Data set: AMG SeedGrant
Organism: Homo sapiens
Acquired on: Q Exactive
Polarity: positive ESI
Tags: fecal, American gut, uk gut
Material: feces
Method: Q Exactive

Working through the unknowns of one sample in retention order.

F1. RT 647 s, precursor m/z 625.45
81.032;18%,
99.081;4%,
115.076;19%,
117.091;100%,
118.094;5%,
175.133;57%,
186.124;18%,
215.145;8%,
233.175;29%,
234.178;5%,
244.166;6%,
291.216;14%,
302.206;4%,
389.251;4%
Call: Small ions: 117.091 C6H13O2+, 115.076 C6H11O2+. Formula: undetermined. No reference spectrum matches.

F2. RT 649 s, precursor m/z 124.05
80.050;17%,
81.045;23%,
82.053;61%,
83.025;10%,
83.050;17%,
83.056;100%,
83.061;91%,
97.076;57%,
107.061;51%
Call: Small ions: 83.025 C3H3N2O+, 81.045 C4H5N2+, 80.050 C5H6N+. Formula: undetermined. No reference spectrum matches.

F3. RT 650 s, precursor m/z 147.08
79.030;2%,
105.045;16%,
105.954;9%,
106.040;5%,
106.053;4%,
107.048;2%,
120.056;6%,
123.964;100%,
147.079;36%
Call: Small ions: 120.056 C6H6N3+, 105.045 C6H5N2+. Formula: undetermined. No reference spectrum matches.
